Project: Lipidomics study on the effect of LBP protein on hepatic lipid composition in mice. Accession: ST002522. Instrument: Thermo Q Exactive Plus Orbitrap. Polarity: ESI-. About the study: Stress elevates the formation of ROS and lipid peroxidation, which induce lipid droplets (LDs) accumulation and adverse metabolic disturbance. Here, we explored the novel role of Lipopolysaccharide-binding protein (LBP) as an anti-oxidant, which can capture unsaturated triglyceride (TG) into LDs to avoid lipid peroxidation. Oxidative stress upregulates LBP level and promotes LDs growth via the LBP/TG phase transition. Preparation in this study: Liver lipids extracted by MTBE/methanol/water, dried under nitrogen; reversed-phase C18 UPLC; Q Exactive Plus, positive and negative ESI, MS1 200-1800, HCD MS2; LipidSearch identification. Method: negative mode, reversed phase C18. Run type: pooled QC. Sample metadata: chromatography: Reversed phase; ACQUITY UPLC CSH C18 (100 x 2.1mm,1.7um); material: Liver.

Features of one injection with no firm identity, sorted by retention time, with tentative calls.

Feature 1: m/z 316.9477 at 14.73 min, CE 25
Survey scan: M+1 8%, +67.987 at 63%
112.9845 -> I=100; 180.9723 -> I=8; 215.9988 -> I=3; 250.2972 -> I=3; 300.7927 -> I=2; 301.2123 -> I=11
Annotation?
Likely inorganic or metal-containing ion. (p = 0.65)

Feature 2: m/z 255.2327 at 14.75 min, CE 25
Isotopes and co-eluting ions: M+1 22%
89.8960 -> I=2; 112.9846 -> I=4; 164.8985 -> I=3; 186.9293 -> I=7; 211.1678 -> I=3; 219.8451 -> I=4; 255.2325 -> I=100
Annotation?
Ion formula C16H31O2-; adduct and structure open. May be an in-source fragment.

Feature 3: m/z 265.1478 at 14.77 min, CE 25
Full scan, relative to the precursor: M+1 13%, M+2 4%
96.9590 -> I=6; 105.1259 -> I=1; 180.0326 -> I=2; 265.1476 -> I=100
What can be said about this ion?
Best ion formula, uncertain: C12H25O4S-.

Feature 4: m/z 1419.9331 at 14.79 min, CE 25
78.9579 -> I=26; 87.0261 -> I=8; 92.9665 -> I=9; 152.9951 -> I=39 = C3H6O5P-; 251.2015 -> I=11 = C16H27O2-; 253.2177 -> I=32 = C16H29O2-; 277.2182 -> I=18; 279.2333 -> I=100 = C18H31O2-; 301.2080 -> I=18; 301.2437 -> I=13; 395.8476 -> I=12; 415.2245 -> I=26 = C21H36O6P-; 479.4568 -> I=10; 595.2807 -> I=10; 667.4336 -> I=26; 669.4515 -> I=17; 700.6462 -> I=10; 1419.9396 -> I=50 = C79H137O17P2- (precursor)
Best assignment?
Best ion formula, uncertain: C79H137O17P2-. (p = 0.59)

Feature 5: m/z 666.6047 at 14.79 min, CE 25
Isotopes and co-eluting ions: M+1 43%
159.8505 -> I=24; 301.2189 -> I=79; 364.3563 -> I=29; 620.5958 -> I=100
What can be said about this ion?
Ion formula C41H80NO5-; adduct and structure open. This scan alone may not settle the call.

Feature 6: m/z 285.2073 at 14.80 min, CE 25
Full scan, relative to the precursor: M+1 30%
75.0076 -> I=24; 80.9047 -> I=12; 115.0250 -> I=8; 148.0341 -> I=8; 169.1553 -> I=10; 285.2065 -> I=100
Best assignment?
Likely formula C16H30O4 ([M-H]-, ion C16H29O4-).

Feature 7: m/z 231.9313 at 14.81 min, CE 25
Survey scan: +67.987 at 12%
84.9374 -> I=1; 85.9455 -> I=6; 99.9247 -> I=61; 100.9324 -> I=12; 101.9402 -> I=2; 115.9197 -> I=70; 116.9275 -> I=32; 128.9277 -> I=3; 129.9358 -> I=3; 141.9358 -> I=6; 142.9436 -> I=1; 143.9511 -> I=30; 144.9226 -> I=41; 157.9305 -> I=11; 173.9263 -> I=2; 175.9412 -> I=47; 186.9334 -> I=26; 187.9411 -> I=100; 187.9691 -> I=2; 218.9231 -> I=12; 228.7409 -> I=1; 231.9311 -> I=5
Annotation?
Likely inorganic or metal-containing ion. (p = 0.80)

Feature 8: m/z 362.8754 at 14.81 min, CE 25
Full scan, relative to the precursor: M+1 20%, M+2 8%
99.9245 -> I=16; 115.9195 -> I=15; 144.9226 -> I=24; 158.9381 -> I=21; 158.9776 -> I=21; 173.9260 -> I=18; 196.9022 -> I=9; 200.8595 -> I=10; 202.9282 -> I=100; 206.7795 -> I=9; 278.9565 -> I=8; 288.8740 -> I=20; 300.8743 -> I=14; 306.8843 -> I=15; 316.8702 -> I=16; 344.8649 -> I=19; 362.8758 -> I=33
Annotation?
Likely inorganic or metal-containing ion. (p = 0.80)

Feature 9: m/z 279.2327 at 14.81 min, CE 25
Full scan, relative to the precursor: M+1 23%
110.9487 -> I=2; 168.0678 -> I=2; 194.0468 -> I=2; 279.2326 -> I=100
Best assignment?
Best ion formula, uncertain: C18H31O2-. May be an in-source fragment.

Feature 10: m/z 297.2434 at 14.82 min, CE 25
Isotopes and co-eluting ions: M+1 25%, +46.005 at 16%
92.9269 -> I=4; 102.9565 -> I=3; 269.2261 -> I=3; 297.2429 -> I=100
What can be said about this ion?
Best ion formula, uncertain: C18H33O3-. This scan alone may not settle the call.

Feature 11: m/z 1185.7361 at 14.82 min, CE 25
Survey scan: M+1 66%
78.9581 -> I=21 = O3P-; 152.9948 -> I=100 = C3H6O5P-; 279.2335 -> I=80 = C18H31O2-; 301.1981 -> I=11; 301.2331 -> I=26; 415.2260 -> I=27 = C21H36O6P-; 433.2361 -> I=57 = C21H38O7P-; 434.5093 -> I=9; 695.4661 -> I=37 = C39H68O8P-; 1185.7363 -> I=61 = C63H111O16P2- (precursor)
Annotation?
Likely formula C63H112O16P2 ([M-H]-, ion C63H111O16P2-). (p = 0.74).
Structure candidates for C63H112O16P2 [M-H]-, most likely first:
CCCCCC=CCC=CCCCCCCCC(=O)OCC(O)COP(=O)(O)OCC(O)COP(=O)(O)OCC(COC(=O)CCCCCCCC=CCC=CCCCCC)OC(=O)CCCCCCCC=CCC=CCCCCC (0.43)
1,2,2'-trilinoleoyl-,1'-monolysocardiolipin, CCCCCC=CCC=CCCCCCCCC(=O)OCC(COP(=O)(O)OCC(O)COP(=O)(O)OCC(CO)OC(=O)CCCCCCCC=CCC=CCCCCC)OC(=O)CCCCCCCC=CCC=CCCCCC (0.15)
none of these (0.42)

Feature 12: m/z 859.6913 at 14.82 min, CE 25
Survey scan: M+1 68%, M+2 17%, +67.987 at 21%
78.9580 -> I=4 = O3P-; 124.9829 -> I=3; 168.0412 -> I=7; 173.1075 -> I=3; 174.9926 -> I=3; 799.6706 -> I=100 = C46H92N2O6P-
Best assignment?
Likely formula C47H95N2O6P ([M+HCOO]-, ion C48H96N2O8P-). (p = 0.90)

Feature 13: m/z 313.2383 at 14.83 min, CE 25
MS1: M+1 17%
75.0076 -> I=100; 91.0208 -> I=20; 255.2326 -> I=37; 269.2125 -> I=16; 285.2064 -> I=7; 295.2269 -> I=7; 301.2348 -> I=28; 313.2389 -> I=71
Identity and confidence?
Likely formula C18H34O4 ([M-H]-, ion C18H33O4-).

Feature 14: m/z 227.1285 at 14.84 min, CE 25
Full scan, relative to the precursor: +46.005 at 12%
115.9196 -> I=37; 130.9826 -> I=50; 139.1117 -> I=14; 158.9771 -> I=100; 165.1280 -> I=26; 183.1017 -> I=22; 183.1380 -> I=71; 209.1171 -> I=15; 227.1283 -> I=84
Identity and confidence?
Ion formula C12H19O4-; adduct and structure open.

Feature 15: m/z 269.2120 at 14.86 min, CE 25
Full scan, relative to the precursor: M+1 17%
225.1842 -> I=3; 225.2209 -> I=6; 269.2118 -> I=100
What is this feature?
Ion formula C16H29O3-; adduct and structure open. This scan alone may not settle the call.

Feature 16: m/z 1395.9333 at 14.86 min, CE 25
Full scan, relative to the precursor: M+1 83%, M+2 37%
78.9579 -> I=28; 85.0317 -> I=3; 96.9679 -> I=5; 152.9951 -> I=51 = C3H6O5P-; 253.2171 -> I=85 = C16H29O2-; 279.2329 -> I=100 = C18H31O2-; 301.2173 -> I=12 = C20H29O2-; 389.2102 -> I=28 = C19H34O6P-; 403.3852 -> I=4; 407.2192 -> I=12 = C19H36O7P-; 415.2257 -> I=34 = C21H36O6P-; 433.2367 -> I=13 = C21H38O7P-; 560.7395 -> I=4; 643.4347 -> I=13; 669.4548 -> I=43; 695.4728 -> I=7; 725.4787 -> I=5; 1395.9386 -> I=45 = C77H137O17P2- (precursor)
Identity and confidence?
Best ion formula, uncertain: C77H137O17P2-. (p = 0.53)

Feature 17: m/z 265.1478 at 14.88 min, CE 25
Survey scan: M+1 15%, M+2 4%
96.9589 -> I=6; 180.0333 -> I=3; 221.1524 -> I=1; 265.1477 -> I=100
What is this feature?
Best ion formula, uncertain: C12H25O4S-.

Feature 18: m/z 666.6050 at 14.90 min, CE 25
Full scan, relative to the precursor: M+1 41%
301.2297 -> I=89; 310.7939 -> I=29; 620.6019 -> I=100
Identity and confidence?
Best ion formula, uncertain: C41H80NO5-.

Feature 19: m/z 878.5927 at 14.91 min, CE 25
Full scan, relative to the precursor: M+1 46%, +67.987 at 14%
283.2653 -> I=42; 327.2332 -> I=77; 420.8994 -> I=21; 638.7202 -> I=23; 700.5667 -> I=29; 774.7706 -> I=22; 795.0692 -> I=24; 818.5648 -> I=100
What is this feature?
Ion formula C49H85NO10P-; adduct and structure open. This scan alone may not settle the call.
